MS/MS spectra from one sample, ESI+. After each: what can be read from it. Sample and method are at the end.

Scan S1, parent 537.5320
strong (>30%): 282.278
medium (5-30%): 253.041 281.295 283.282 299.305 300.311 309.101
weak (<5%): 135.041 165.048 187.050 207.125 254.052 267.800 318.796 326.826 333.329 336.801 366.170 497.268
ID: Tentative composition C34H69N2O2+. This scan alone may not settle the call. Confidence 0.68. Eluted at 9.1 min.
Assigned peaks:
m/z 281.295 C18H37N2+
m/z 282.278 C18H36NO+
m/z 299.305 C18H39N2O+
Structure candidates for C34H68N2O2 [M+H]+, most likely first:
N-(1-amino-3-hydroxyoctadec-4-en-2-yl)hexadecanamide, CCCCCCCCCCCCCC=CC(O)C(CN)NC(=O)CCCCCCCCCCCCCCC: 0.37
something else: 0.63

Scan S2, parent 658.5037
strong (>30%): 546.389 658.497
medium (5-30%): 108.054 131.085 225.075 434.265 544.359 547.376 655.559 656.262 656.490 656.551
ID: Candidate ion formulas, none certain: C40H68NO6+ (score 0.36, explains 51%). By mass alone: 131.085 C10H11+. Eluted at 9.1 min.

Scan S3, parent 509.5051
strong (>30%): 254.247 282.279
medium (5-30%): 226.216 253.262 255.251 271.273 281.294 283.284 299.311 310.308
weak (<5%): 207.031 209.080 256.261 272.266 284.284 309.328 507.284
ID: [M+H]+ of C32H64N2O2; a weak lead is N-[2-(tetradecanoylamino)ethyl]hexadecanamide, CCCCCCCCCCCCCCCC(=O)NCCNC(=O)CCCCCCCCCCCCC or something close to it. This scan alone may not settle the call. Confidence 0.64. Eluted at 9.2 min.
Assigned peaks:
m/z 226.216 C14H28NO+
m/z 254.247 C16H32NO+
m/z 281.294 C18H37N2+
m/z 282.279 C18H36NO+
Structure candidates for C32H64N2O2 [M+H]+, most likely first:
N-[2-(tetradecanoylamino)ethyl]hexadecanamide, CCCCCCCCCCCCCCCC(=O)NCCNC(=O)CCCCCCCCCCCCC: 0.64
something else: 0.36

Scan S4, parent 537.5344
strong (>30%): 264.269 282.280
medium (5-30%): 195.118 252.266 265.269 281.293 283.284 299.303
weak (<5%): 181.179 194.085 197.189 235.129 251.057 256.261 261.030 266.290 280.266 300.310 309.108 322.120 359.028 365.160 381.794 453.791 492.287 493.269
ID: [M+H]+ of C34H68N2O2; a weak lead is N-[2-(hexadecanoylamino)ethyl]hexadecanamide, CCCCCCCCCCCCCCCC(=O)NCCNC(=O)CCCCCCCCCCCCCCC or something close to it. This scan alone may not settle the call. Confidence 0.62. Eluted at 9.3 min.
Assigned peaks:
m/z 264.269 C18H34N+
m/z 282.280 C18H36NO+
Structure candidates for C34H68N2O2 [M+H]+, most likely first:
N-[2-(hexadecanoylamino)ethyl]hexadecanamide, CCCCCCCCCCCCCCCC(=O)NCCNC(=O)CCCCCCCCCCCCCCC: 0.62
something else: 0.38

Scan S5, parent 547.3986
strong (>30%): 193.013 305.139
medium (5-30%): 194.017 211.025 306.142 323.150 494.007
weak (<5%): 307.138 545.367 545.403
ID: Likely formula C33H54O6 ([M+H]+, ion C33H55O6+). Confidence 0.98. Eluted at 9.3 min.
Assigned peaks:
m/z 193.013 C9H5O5+
m/z 305.139 C17H21O5+
m/z 323.150 C17H23O6+
Structure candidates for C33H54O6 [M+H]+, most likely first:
Tris(2-ethylhexyl)trimellitate, CCCCC(CC)COC(=O)c1ccc(C(=O)OCC(CC)CCCC)c(C(=O)OCC(CC)CCCC)c1: 0.27
trioctyl benzene-1,2,4-tricarboxylate, CCCCCCCCOC(=O)c1ccc(C(=O)OCCCCCCCC)c(C(=O)OCCCCCCCC)c1: 0.19
tris(6-methylheptyl) benzene-1,2,4-tricarboxylate, CC(C)CCCCCOC(=O)c1ccc(C(=O)OCCCCCC(C)C)c(C(=O)OCCCCCC(C)C)c1: 0.05
trioctan-2-yl benzene-1,2,4-tricarboxylate, CCCCCCC(C)OC(=O)c1ccc(C(=O)OC(C)CCCCCC)c(C(=O)OC(C)CCCCCC)c1: 0.04
something else: 0.45

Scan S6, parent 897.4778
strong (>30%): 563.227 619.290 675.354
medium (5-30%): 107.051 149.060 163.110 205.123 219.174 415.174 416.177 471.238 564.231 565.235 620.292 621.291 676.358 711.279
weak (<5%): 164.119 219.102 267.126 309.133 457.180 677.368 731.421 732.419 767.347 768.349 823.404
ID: Tentative composition C53H69O12+. Confidence 0.57. Eluted at 9.4 min.
Assigned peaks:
m/z 149.060 C9H9O2+
m/z 205.123 C13H17O2+
m/z 219.174 C15H23O+
m/z 415.174 C23H27O7+
m/z 471.238 C27H35O7+
m/z 563.227 C32H35O9+
m/z 619.290 C36H43O9+
m/z 621.291 C32H45O12+
m/z 675.354 C40H51O9+
m/z 711.279 C41H43O11+
Structure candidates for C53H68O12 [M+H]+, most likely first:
CC(C)(C)c1cc(CCC(=O)OCC(COC(=O)CCc2ccc(O)cc2)(COC(=O)CCc2ccc(O)cc2)COC(=O)CCc2cc(C(C)(C)C)c(O)c(C(C)(C)C)c2)ccc1O (in silico): 0.14
something else: 0.86

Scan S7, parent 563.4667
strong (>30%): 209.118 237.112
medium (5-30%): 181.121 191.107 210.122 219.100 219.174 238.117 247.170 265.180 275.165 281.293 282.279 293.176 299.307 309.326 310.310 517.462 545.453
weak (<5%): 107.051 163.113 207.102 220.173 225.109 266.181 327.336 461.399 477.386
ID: Tentative composition C35H63O5+. Confidence 0.65. Eluted at 9.4 min.
Assigned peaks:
m/z 191.107 C12H15O2+
m/z 207.102 C12H15O3+
m/z 209.118 C12H17O3+
m/z 219.174 C15H23O+
m/z 237.112 C13H17O4+
m/z 247.170 C16H23O2+
m/z 265.180 C16H25O3+
m/z 275.165 C17H23O3+
m/z 293.176 C17H25O4+
m/z 461.399 C30H53O3+
m/z 517.462 C34H61O3+ (loss of CH2O2)

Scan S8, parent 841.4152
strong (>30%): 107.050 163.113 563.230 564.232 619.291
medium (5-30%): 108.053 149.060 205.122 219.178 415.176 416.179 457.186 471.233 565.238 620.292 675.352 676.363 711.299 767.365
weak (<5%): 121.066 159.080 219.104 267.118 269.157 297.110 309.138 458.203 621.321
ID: [M+H]+ of C49H60O12; best candidate, uncertain: CC(C)(C)c1cc(CCC(=O)OCC(COC(=O)CCc2ccc(O)cc2)(COC(=O)CCc2ccc(O)cc2)COC(=O)CCc2ccc(O)cc2)cc(C(C)(C)C)c1O. Confidence 0.64. Eluted at 9.4 min.
Assigned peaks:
m/z 149.060 C9H9O2+
m/z 159.080 C11H11O+
m/z 205.122 C13H17O2+
m/z 415.176 C23H27O7+
m/z 457.186 C25H29O8+
m/z 471.233 C34H31O2+
m/z 563.230 C32H35O9+
m/z 619.291 C36H43O9+
m/z 621.321 C40H45O6+
m/z 675.352 C40H51O9+
Structure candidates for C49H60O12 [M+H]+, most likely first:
CC(C)(C)c1cc(CCC(=O)OCC(COC(=O)CCc2ccc(O)cc2)(COC(=O)CCc2ccc(O)cc2)COC(=O)CCc2ccc(O)cc2)cc(C(C)(C)C)c1O: 0.64
something else: 0.36

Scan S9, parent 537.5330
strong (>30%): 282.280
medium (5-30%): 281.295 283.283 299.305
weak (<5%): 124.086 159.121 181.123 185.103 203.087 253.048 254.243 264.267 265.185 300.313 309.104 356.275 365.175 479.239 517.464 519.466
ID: [M+H]+ of C34H68N2O2; a weak lead is N-[2-(hexadecanoylamino)ethyl]hexadecanamide, CCCCCCCCCCCCCCCC(=O)NCCNC(=O)CCCCCCCCCCCCCCC or something close to it. This scan alone may not settle the call. Confidence 0.60. Eluted at 9.5 min.
Assigned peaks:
m/z 281.295 C18H37N2+
m/z 282.280 C18H36NO+
m/z 299.305 C18H39N2O+
Structure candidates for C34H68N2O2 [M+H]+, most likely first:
N-[2-(hexadecanoylamino)ethyl]hexadecanamide, CCCCCCCCCCCCCCCC(=O)NCCNC(=O)CCCCCCCCCCCCCCC: 0.60
something else: 0.40

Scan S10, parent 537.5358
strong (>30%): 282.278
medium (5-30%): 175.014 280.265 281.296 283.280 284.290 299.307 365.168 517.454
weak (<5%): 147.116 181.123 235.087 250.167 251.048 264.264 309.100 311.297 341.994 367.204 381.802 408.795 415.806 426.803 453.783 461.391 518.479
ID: [M+H]+ of C34H68N2O2; a weak lead is N-[2-(hexadecanoylamino)ethyl]hexadecanamide, CCCCCCCCCCCCCCCC(=O)NCCNC(=O)CCCCCCCCCCCCCCC or something close to it. Confidence 0.50. Eluted at 9.6 min.
Assigned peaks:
m/z 280.265 C18H34NO+
m/z 281.296 C18H37N2+
m/z 282.278 C18H36NO+
Structure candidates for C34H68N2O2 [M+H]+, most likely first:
N-[2-(hexadecanoylamino)ethyl]hexadecanamide, CCCCCCCCCCCCCCCC(=O)NCCNC(=O)CCCCCCCCCCCCCCC: 0.37
something else: 0.63

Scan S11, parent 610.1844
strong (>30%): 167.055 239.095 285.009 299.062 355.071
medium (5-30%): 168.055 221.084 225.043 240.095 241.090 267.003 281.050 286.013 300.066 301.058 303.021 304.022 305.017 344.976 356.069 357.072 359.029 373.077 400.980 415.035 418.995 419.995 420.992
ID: Likely siloxane background ion. Confidence 0.95. Eluted at 9.7 min.

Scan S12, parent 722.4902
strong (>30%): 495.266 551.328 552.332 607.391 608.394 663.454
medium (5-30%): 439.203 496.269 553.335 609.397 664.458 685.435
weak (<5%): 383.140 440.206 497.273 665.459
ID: No annotation. Eluted at 9.7 min.

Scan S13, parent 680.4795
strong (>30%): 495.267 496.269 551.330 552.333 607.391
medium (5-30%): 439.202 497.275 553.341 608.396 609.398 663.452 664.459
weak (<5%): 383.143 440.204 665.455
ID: Likely Tris(2,4-di-tert-butylphenyl)phosphate, CC(C)(C)c1ccc(OP(=O)(Oc2ccc(C(C)(C)C)cc2C(C)(C)C)Oc2ccc(C(C)(C)C)cc2C(C)(C)C)c(C(C)(C)C)c1 (C42H63O4P, [M+NH4]+). Confidence 0.80. Eluted at 9.7 min.
Assigned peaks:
m/z 439.202 C26H32O4P+
m/z 495.267 C30H40O4P+
m/z 551.330 C34H48O4P+
m/z 607.391 C38H56O4P+ (loss of C4H11N)
m/z 663.452 C42H64O4P+ (loss of NH3)
m/z 664.459 C42H65O4P+•
Structure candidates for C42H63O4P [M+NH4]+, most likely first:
Tris(2,4-di-tert-butylphenyl)phosphate, CC(C)(C)c1ccc(OP(=O)(Oc2ccc(C(C)(C)C)cc2C(C)(C)C)Oc2ccc(C(C)(C)C)cc2C(C)(C)C)c(C(C)(C)C)c1: 0.80
something else: 0.20

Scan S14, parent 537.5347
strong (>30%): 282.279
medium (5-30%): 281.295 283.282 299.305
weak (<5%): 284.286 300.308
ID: [M+H]+ of C34H68N2O2; a weak lead is N-[2-(hexadecanoylamino)ethyl]hexadecanamide, CCCCCCCCCCCCCCCC(=O)NCCNC(=O)CCCCCCCCCCCCCCC or something close to it. Confidence 0.52. Eluted at 9.8 min.
Assigned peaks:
m/z 281.295 C18H37N2+
m/z 282.279 C18H36NO+
m/z 299.305 C18H39N2O+
Structure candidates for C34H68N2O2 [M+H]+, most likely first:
N-[2-(hexadecanoylamino)ethyl]hexadecanamide, CCCCCCCCCCCCCCCC(=O)NCCNC(=O)CCCCCCCCCCCCCCC: 0.52
something else: 0.48

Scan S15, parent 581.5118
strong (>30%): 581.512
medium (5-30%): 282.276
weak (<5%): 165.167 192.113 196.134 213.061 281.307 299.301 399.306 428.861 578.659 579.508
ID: Tentative composition C34H70NaO5+. Another ion of the same compound would help confirm this. Eluted at 9.8 min.

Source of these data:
Instrument: maXis
Run type: standard
Material: hyodeoxycholic acid standard
Method: positive ESI, C18, maXis qTOF
Title: BileAcid - AnimalExtracts 88 positive
